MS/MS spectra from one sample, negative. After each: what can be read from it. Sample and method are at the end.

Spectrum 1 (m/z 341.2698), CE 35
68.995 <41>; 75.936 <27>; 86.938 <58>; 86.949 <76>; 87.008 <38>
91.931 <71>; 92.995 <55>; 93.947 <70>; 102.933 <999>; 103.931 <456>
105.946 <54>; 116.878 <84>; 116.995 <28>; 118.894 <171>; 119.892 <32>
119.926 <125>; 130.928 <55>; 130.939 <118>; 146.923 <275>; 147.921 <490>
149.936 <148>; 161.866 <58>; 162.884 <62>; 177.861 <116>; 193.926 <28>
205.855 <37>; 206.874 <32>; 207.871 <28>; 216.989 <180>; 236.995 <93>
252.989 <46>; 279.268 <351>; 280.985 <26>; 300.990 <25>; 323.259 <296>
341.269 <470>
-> Likely formula C20H38O4 ([M-H]-, ion C20H37O4-). Much of the strong signal is not assigned to this ion. The spectrum may be mixed. Retention time: 629 s.

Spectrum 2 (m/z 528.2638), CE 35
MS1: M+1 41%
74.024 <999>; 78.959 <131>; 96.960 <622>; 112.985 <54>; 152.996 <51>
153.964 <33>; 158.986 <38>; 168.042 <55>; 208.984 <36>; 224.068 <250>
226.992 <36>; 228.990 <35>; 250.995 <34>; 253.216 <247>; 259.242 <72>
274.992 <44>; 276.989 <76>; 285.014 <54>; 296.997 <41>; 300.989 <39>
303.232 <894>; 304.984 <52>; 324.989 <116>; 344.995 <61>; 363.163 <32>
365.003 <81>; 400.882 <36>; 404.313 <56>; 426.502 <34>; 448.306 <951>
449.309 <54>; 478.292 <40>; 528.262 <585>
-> Ion formula probably C26H42NO8S-. Retention time: 605 s.
Peak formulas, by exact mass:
- m/z 74.024 C2H4NO2-
- m/z 96.960 HO4S-
- m/z 224.068 C11H12O5-•
- m/z 253.216 C16H29O2-
- m/z 259.242 C19H31-
- m/z 303.232 C20H31O2-
- m/z 448.306 C26H42NO5- (loss of SO3)
- m/z 528.262 C26H42NO8S- (precursor)

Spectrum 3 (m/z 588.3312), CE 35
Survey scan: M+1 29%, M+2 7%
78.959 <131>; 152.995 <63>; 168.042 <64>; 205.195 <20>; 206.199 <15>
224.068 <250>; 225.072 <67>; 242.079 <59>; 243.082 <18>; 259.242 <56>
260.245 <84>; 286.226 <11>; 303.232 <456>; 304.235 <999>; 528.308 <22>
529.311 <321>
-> Ion formula probably C29H51NO9P-. Retention time: 609 s.

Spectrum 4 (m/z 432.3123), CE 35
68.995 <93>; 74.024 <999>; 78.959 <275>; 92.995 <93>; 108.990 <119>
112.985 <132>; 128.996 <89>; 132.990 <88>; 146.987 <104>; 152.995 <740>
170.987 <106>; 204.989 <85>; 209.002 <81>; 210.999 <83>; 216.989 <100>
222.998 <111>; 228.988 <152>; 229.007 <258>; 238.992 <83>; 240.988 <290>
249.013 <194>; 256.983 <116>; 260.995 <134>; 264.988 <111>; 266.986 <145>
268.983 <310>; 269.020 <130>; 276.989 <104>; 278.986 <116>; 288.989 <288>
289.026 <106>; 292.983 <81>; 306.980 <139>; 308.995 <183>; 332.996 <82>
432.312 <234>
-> Tentatively Glycolithocholic acid, CC(CCC(=O)NCC(=O)O)C1CCC2C3CCC4CC(O)CCC4(C)C3CCC12C or a related isomer (C26H43NO4, [M-H]-). Much of the strong signal is not assigned to this ion. The spectrum may be mixed. Retention time: 577 s.

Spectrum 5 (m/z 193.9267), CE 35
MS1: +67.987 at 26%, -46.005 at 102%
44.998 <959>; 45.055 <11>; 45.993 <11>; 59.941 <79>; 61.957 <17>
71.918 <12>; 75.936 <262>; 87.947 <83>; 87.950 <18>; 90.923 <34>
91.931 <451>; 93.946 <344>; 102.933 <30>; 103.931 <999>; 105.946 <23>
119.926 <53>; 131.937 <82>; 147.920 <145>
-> Reads as inorganic or metal-containing ion. Retention time: 630 s.

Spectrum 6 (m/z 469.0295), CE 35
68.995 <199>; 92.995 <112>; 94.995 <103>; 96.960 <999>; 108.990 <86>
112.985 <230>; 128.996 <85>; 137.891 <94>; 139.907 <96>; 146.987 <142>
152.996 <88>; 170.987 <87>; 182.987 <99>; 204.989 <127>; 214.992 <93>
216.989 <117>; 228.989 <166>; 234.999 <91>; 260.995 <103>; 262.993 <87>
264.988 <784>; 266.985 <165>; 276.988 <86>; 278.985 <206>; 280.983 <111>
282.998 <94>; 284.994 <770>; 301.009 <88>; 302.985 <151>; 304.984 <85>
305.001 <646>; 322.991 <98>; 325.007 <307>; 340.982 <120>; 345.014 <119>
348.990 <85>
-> Reads as metal adduct ion. The spectrum may be mixed. Retention time: 586 s.

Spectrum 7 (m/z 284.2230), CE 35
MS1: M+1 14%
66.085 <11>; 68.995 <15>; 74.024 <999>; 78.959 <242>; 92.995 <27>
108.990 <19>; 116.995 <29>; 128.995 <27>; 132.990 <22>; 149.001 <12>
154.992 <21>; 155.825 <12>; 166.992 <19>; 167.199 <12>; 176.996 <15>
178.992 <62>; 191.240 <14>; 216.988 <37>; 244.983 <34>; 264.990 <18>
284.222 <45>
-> Tentatively Gly-C14:0, CCCCCCCCCCCCCC(=O)NCC(=O)O or a related isomer (C16H31NO3, [M-H]-). Class: Carboxylic acids and derivatives. Retention time: 616 s.
Structure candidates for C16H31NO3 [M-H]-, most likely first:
- 53% Gly-C14:0, CCCCCCCCCCCCCC(=O)NCC(=O)O
- 47% other
Peak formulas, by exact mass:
- m/z 74.024 C2H4NO2-
- m/z 284.222 C16H30NO3- (precursor)

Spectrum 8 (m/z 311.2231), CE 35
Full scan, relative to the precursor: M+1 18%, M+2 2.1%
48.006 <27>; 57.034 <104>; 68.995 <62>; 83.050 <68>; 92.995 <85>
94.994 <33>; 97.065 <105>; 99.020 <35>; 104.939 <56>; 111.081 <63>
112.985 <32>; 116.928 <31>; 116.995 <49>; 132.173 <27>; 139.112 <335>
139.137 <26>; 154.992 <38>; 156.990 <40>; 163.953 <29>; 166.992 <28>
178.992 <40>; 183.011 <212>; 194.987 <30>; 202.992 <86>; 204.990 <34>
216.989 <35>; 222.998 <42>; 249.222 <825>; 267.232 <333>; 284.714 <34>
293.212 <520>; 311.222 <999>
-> Tentatively the lipid FA 18:2;O2 (C18H32O4, [M-H]-). Retention time: 587 s.
Peak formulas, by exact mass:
- m/z 57.034 C3H5O-
- m/z 83.050 C5H7O-
- m/z 97.065 C6H9O-
- m/z 111.081 C7H11O-
- m/z 139.112 C9H15O-
- m/z 249.222 C17H29O- (loss of CH2O3)
- m/z 267.232 C17H31O2- (loss of CO2)
- m/z 311.222 C18H31O4- (precursor)

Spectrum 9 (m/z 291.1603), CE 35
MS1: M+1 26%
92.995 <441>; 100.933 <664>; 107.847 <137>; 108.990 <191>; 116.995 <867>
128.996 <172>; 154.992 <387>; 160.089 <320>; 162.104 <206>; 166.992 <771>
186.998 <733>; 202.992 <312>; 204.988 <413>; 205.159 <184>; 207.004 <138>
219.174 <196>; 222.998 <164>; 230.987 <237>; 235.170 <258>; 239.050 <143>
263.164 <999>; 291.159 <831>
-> Ion formula probably C17H23O4-. Much of the strong signal is not assigned to this ion. Retention time: 577 s.

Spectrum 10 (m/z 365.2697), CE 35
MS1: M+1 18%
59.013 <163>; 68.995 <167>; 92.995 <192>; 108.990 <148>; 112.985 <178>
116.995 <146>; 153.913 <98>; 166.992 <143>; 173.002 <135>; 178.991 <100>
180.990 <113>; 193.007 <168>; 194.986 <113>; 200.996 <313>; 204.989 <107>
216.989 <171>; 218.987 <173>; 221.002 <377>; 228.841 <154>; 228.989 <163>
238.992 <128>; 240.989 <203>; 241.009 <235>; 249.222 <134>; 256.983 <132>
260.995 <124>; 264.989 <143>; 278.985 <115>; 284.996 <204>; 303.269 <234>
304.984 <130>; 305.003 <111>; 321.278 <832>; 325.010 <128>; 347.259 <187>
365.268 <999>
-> Tentatively the lipid FA 22:3;O2 (C22H38O4, [M-H]-). Much of the strong signal is not assigned to this ion. Retention time: 622 s.

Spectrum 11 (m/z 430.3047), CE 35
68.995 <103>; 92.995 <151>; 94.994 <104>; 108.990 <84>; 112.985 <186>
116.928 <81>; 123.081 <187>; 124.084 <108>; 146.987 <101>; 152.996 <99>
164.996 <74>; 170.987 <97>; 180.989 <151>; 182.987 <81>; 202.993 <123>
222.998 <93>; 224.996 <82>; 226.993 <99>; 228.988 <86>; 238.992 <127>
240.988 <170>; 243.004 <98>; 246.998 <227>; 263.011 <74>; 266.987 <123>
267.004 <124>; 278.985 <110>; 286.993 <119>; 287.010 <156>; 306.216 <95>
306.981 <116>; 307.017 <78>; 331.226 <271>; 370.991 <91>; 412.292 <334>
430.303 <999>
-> Composition C27H41O4-; not identified further. What was isolated is the M+1 isotope of that ion. The spectrum may be mixed. Retention time: 588 s.

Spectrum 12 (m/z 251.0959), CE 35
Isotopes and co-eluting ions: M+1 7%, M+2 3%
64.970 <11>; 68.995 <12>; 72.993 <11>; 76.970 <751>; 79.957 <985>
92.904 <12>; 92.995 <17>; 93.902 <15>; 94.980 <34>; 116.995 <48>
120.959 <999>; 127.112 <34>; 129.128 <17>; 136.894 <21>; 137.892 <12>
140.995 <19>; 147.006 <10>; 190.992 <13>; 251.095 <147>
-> Tentatively 2-octoxy-2-oxoethanesulfonic acid, CCCCCCCCOC(=O)CS(=O)(=O)O or a related isomer (C10H20O5S, [M-H]-). Class: Organic sulfonic acids and derivatives. Retention time: 603 s.
Structure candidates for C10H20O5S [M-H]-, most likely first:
- 41% 2-octoxy-2-oxoethanesulfonic acid, CCCCCCCCOC(=O)CS(=O)(=O)O
- 6% 2-(6-methylheptoxy)-2-oxoethanesulfonic acid, CC(C)CCCCCOC(=O)CS(=O)(=O)O
- 5% CCCCC(CC)COC(=O)CS(=O)(=O)O (in silico)
- 48% other
Peak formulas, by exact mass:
- m/z 76.970 CHO2S-
- m/z 120.959 C2HO4S-
- m/z 251.095 C10H19O5S- (precursor)

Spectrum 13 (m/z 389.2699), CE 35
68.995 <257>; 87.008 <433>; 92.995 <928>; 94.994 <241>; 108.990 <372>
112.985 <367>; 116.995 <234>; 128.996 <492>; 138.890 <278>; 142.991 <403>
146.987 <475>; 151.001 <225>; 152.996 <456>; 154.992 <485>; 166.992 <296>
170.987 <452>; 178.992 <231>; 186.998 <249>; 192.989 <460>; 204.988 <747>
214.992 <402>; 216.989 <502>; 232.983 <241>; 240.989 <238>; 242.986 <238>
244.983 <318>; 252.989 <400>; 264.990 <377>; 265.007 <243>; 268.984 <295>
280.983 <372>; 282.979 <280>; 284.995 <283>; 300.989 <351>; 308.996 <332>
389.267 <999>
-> Ion formula probably C24H37O4-. Much of the strong signal is not assigned to this ion. The spectrum may be mixed. Retention time: 570 s.

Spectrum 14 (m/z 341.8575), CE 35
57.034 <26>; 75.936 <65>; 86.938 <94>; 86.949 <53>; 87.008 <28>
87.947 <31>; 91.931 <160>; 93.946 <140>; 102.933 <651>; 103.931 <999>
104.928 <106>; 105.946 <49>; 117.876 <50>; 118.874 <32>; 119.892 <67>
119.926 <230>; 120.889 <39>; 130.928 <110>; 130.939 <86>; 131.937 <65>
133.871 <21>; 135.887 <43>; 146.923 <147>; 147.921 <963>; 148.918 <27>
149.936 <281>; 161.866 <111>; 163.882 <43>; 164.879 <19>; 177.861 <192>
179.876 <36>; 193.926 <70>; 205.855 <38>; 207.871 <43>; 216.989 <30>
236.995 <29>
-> Reads as inorganic or metal-containing ion. Retention time: 614 s.

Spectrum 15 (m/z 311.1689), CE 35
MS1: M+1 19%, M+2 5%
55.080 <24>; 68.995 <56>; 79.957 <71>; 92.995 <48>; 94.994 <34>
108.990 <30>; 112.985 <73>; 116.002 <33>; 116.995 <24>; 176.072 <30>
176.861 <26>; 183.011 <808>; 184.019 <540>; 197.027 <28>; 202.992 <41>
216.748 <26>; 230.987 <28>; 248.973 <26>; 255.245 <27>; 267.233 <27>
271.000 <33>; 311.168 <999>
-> Likely formula C17H28O3S ([M-H]-, ion C17H27O3S-). Class: Benzene and substituted derivatives. A better scan would help confirm this. Retention time: 610 s.
Structure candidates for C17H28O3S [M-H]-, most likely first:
- 12% 4-undecan-3-ylbenzenesulfonic acid, CCCCCCCCC(CC)c1ccc(S(=O)(=O)O)cc1
- 10% 4-undecan-6-ylbenzenesulfonic acid, CCCCCC(CCCCC)c1ccc(S(=O)(=O)O)cc1
- 6% C11-LAS, CCCCCCC(CCCC)c1ccc(S(=O)(=O)O)cc1
- 6% 4-undecan-2-ylbenzenesulfonic acid, CCCCCCCCCC(C)c1ccc(S(=O)(=O)O)cc1
- 66% other
Peak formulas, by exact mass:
- m/z 183.011 C8H7O3S-
- m/z 184.019 C8H8O3S-•
- m/z 311.168 C17H27O3S- (precursor)

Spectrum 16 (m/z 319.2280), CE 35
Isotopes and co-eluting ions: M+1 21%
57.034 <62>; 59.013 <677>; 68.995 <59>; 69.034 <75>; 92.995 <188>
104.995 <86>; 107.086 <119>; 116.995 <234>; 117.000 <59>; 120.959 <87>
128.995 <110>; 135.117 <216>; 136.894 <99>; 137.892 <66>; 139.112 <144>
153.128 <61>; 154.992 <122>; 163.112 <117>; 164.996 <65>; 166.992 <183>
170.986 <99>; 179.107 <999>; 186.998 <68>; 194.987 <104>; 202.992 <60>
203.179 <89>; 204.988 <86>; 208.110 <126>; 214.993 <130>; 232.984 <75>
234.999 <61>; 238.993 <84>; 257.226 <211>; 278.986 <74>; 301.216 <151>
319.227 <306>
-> Tentatively the lipid FA 20:4;O (C20H32O3, [M-H]-). Retention time: 601 s.
Peak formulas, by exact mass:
- m/z 57.034 C3H5O-
- m/z 59.013 C2H3O2-
- m/z 69.034 C4H5O-
- m/z 107.086 C8H11-
- m/z 135.117 C10H15-
- m/z 139.112 C9H15O-
- m/z 153.128 C10H17O-
- m/z 163.112 C11H15O-
- m/z 179.107 C11H15O2-
- m/z 203.179 C15H23-
- m/z 208.110 C12H16O3-•
- m/z 257.226 C19H29- (loss of CH2O3)
- m/z 301.216 C20H29O2- (loss of H2O)
- m/z 319.227 C20H31O3- (precursor)

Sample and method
Sample origin: Homo sapiens
Mass spectrometer: Thermo Orbitrap Fusion Lumos Tribrid
Preparation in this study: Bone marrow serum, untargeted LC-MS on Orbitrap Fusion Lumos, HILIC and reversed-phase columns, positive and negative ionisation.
Time: day 28 after CAR T infusion
Clinical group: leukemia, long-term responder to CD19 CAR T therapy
Material: bone marrow serum
Method: reversed-phase negative
Treatment: CD19 CAR T cell therapy
Data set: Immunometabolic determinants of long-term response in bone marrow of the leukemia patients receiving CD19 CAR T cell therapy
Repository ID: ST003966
